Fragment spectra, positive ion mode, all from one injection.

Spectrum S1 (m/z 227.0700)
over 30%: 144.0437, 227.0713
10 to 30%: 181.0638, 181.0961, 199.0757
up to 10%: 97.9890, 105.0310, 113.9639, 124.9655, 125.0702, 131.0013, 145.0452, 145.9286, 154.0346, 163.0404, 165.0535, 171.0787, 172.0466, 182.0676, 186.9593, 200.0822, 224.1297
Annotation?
Mass differences fit CO to 199.0757, CH2O2 to 181.0638. Elutes at 7.0 min.

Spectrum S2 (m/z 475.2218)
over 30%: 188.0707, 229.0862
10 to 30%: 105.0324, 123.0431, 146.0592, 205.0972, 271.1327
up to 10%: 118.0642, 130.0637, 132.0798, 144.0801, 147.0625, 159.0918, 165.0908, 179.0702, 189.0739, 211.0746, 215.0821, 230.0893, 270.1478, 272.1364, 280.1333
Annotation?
Candidate ion formulas, none certain: C28H31N2O5+ (100% of fragment height). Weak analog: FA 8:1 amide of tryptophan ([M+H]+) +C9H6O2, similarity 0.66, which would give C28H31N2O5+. Elutes at 7.0 min.

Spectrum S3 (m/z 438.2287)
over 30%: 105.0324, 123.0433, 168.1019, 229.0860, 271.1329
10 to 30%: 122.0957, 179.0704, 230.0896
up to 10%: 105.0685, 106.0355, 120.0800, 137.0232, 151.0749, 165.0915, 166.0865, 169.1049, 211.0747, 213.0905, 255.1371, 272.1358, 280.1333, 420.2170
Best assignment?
Candidate ion formulas, none certain: C23H36NO5S+ (93% of fragment height). The first would be C23H35NO5S as [M+H]+. Assuming C23H36NO5S+: main product ions: 420.2170 C23H34NO4S+, 280.1333 C15H22NO2S+, 213.0905 C14H13O2+, 211.0747 C14H11O2+, 179.0704 C10H11O3+, 168.1019 C9H14NO2+, 166.0865 C9H12NO2+, 151.0749 C9H11O2+, 137.0232 C7H5O3+, 123.0433 C7H7O2+, 122.0957 C8H12N+, 105.0685 C8H9+, 105.0324 C7H5O+. Elutes at 7.0 min.

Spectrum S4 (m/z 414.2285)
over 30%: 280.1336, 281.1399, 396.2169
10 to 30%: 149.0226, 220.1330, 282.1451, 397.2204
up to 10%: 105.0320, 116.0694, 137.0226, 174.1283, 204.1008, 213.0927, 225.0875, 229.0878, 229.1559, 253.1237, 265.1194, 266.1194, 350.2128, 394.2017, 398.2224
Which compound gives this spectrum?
Mass differences fit H2O to 396.2169. Candidate ion formulas, none certain: C24H32NO5+ (90% of fragment height). The first would be C24H31NO5 as [M+H]+. Assuming C24H32NO5+: fragments: 396.2169 C24H30NO4+, 350.2128 C23H28NO2+, 280.1336 C18H18NO2+, 265.1194 C18H17O2+, 225.0875 C15H13O2+, 220.1330 C13H18NO2+, 204.1008 C12H14NO2+, 174.1283 C12H16N+, 149.0226 C8H5O3+, 116.0694 C5H10NO2+, 105.0320 C7H5O+. Elutes at 7.0 min.

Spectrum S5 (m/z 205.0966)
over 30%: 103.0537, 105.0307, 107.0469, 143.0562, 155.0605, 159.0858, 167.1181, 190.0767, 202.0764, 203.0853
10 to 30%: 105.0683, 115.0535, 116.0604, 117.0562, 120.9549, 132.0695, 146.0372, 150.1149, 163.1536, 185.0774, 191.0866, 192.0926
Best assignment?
Best ion formula, uncertain: C11H13N2O2+. Much of the strong signal is not assigned to this ion. Elutes at 7.0 min.

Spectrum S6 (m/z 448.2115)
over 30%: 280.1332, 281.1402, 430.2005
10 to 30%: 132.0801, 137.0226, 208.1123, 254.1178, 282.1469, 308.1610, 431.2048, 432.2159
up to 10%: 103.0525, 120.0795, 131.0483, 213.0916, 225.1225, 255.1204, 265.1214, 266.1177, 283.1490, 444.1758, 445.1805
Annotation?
Mass differences fit H2O to 430.2005. Candidate ion formulas, none certain: C27H30NO5+ (96% of fragment height); C24H34NO5S+ (94% of fragment height); C19H34N3O7S+ (96% of fragment height). Assuming C27H30NO5+: fragment formulas: 430.2005 C27H28NO4+, 308.1610 C20H22NO2+, 282.1469 C18H20NO2+, 280.1332 C18H18NO2+, 266.1177 C17H16NO2+, 265.1214 C18H17O2+, 254.1178 C16H16NO2+, 213.0916 C14H13O2+, 208.1123 C15H14N+, 137.0226 C7H5O3+, 132.0801 C9H10N+, 131.0483 C9H7O+, 103.0525 C8H7+. Elutes at 7.1 min.

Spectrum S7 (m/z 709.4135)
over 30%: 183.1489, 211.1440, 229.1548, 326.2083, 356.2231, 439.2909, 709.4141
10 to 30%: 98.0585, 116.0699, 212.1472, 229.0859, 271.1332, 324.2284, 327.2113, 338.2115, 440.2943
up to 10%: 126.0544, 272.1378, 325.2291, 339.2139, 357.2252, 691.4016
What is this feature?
By mass alone: 116.0699 C5H10NO2+. Elutes at 7.4 min.

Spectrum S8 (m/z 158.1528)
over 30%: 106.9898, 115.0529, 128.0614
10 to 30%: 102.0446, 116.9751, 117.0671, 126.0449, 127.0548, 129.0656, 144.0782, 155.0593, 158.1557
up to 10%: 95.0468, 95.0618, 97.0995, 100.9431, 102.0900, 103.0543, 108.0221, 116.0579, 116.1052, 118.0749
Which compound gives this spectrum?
Best ion formula, uncertain: C9H20NO+. The call may need more than this one scan. Much of the strong signal is not assigned to this ion. Elutes at 7.4 min.

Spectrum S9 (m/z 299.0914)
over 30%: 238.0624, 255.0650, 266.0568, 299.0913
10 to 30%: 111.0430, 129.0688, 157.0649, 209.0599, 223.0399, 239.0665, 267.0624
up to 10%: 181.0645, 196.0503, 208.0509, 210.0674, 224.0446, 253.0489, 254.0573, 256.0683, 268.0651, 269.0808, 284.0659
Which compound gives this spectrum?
Mass differences fit CH2O to 269.0808. Candidate ion formulas, none certain: C17H15O5+ (93% of fragment height). The first would be C17H14O5 as [M+H]+. Assuming C17H15O5+: peaks explained: 269.0808 C16H13O4+, 255.0650 C15H11O4+, 253.0489 C15H9O4+, 209.0599 C14H9O2+, 181.0645 C13H9O+, 157.0649 C11H9O+, 129.0688 C10H9+, 111.0430 C6H7O2+. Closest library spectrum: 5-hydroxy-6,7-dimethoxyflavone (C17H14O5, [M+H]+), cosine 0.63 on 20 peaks; too weak to name it. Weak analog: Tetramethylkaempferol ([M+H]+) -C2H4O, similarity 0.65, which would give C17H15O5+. Elutes at 7.5 min.

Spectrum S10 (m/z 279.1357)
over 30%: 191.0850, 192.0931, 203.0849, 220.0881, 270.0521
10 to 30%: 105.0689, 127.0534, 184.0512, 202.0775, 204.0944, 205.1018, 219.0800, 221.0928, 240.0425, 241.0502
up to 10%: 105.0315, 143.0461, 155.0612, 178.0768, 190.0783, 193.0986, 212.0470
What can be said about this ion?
Candidate ion formulas, none certain: C19H19O2+ (79% of fragment height). Assuming C19H19O2+: main product ions: 219.0800 C16H11O+, 205.1018 C16H13+, 203.0849 C16H11+, 191.0850 C15H11+, 127.0534 C10H7+, 105.0689 C8H9+, 105.0315 C7H5O+. Elutes at 8.5 min.

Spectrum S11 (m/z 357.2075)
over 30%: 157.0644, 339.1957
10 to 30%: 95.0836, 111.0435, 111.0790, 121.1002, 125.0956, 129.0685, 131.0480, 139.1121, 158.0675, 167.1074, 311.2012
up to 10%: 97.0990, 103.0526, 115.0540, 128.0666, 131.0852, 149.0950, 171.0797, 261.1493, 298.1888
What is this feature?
Mass differences fit H2O to 339.1957, CH2O2 to 311.2012. Candidate ion formulas, none certain: C22H29O4+ (91% of fragment height); C19H33O4S+ (91% of fragment height). Assuming C22H29O4+: assigned ions: 339.1957 C22H27O3+, 311.2012 C21H27O2+, 261.1493 C16H21O3+, 171.0797 C12H11O+, 167.1074 C10H15O2+, 157.0644 C11H9O+, 149.0950 C10H13O+, 139.1121 C9H15O+, 131.0852 C10H11+, 131.0480 C9H7O+, 129.0685 C10H9+, 125.0956 C8H13O+, 121.1002 C9H13+, 115.0540 C9H7+, 111.0790 C7H11O+, 111.0435 C6H7O2+, 103.0526 C8H7+, 97.0990 C7H13+, 95.0836 C7H11+. Elutes at 9.4 min.

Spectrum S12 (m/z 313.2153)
over 30%: 117.0692 [C9H9+], 313.2157 [C21H29O2+ precursor]
10 to 30%: 97.0269 [C5H5O2+], 115.0529 [C9H7+], 129.0689 [C10H9+]
up to 10%: 95.0835 [C7H11+], 97.0629 [C6H9O+], 99.0413, 105.0689 [C8H9+], 107.0844 [C8H11+], 109.1008 [C8H13+], 111.0437 [C6H7O2+], 111.0792 [C7H11O+], 118.0716, 125.0970 [C8H13O+], 131.0851 [C10H11+], 141.0702 [C11H9+], 155.0847 [C12H11+], 157.0655 [C11H9O+], 169.1012 [C13H13+], 171.0805 [C12H11O+], 197.0942 [C14H13O+]
What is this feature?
Best ion formula, uncertain: C21H29O2+. Confidence 0.70. Elutes at 10.4 min.

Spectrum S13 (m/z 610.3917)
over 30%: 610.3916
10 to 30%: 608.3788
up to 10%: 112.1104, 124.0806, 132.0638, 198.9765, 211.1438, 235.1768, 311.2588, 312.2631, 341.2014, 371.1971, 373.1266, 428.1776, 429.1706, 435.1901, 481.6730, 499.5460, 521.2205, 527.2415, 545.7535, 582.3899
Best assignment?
By mass alone: 132.0638 C5H10NO3+, 112.1104 C7H14N+. Elutes at 10.5 min.

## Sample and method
Source: Photorhabdus or Xenorhabdus
Mass spectrometer: impact
Preparation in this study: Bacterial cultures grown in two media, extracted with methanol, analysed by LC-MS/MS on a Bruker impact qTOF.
Material: bacterial culture extract
Extract: methanol
Method: Bruker impact qTOF LC-MS/MS
Project: PhotoXeno Thai screen
Accession: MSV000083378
